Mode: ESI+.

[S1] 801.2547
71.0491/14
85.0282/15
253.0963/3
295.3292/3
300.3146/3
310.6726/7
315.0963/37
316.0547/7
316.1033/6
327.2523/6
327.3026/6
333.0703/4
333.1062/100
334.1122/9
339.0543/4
Fragments with one fitting formula: 85.0282 C4H5O2+, 71.0491 C4H7O+. Formula: undetermined. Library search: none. RT 117 s.

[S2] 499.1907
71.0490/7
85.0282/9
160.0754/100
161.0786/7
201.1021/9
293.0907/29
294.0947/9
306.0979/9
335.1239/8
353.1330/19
Mass differences fit C6H10O4 to 353.1330. Fragments with one fitting formula: 85.0282 C4H5O2+, 71.0490 C4H7O+. Formula: undetermined. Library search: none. RT 116 s.

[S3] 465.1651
111.0438/3
123.0436/8 [C7H7O2+]
135.0438/27 [C8H7O2+]
139.0387/28 [C7H7O3+]
146.0598/3
148.0753/4
149.0232/3
151.0387/15 [C8H7O3+]
160.0754/100 [C10H10NO+]
161.0791/6
163.0389/5 [C9H7O3+]
187.0860/8 [C11H11N2O+]
247.0601/3
259.0595/10 [C14H11O5+]
261.0750/5 [C14H13O5+]
271.0599/5 [C15H11O5+]
289.0700/3
Best ion formula, uncertain: C25H25N2O7+. Estimated probability 0.85. RT 111 s.

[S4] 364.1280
130.9788/8
146.0594/14 [C9H8NO+]
160.0754/47 [C10H10NO+]
172.9531/3
175.0865/5 [C10H11N2O+]
185.0707/8 [C11H9N2O+]
186.0915/4 [C12H12NO+]
202.0862/10 [C12H12NO2+]
203.0810/100 [C11H11N2O2+]
204.0842/4
240.9796/3
346.1176/14 [C20H16N3O3+]
348.1420/3
Best ion formula, uncertain: C20H18N3O4+. Estimated probability 0.65. RT 111 s.

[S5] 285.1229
59.9292/3
77.9034/4
146.8646/5
158.1216/15
158.1345/20
160.0753/100 [C10H10NO+]
162.0533/16
162.0649/16
171.8249/6
184.1369/7
247.3069/8
255.0451/9
259.0395/10
263.1273/10
267.1126/9 [C16H15N2O2+]
267.3142/11
275.9925/11
276.0165/10
282.7505/8
285.1230/97 [precursor]
Best ion formula, uncertain: C16H17N2O3+. Estimated probability 0.68. RT 115 s.

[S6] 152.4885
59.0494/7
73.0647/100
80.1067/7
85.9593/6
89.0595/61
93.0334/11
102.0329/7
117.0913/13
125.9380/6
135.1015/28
Formula: undetermined. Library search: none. RT 109 s.

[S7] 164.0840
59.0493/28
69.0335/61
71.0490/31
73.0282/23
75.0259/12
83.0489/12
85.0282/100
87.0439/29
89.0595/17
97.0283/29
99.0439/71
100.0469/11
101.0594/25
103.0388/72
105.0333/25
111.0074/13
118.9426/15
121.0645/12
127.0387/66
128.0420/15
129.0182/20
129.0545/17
Fragments with one fitting formula: 121.0645 C8H9O+, 99.0439 C5H7O2+, 97.0283 C5H5O2+, 85.0282 C4H5O2+, 71.0490 C4H7O+, 59.0493 C3H7O+. Formula: undetermined. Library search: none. RT 115 s.

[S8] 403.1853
111.0075/17 [C5H3O3+]
129.0182/100 [C5H5O4+]
130.0216/9
139.0026/29
147.0286/25 [C5H7O5+]
156.9988/4
157.0133/24 [C6H5O5+]
160.0756/73 [C10H10NO+]
161.0794/8
162.0555/3
167.0706/22 [C9H11O3+]
175.0236/22 [C6H7O6+]
177.0547/9 [C10H9O3+]
179.9998/16
184.0760/11 [C12H10NO+]
186.0913/4 [C12H12NO+]
189.0052/12
193.0339/4
209.0810/8 [C11H13O4+]
211.1082/10 [C10H15N2O3+]
214.0866/4 [C13H12NO2+]
338.1361/4
Best ion formula, uncertain: C21H27N2O6+. This scan alone may not settle the call. Estimated probability 0.82. RT 111 s.

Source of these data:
Listed for the study as a whole: Aspergillaceae sp., Meruliaceae sp.
Acquired on: Q Exactive Plus
Sample: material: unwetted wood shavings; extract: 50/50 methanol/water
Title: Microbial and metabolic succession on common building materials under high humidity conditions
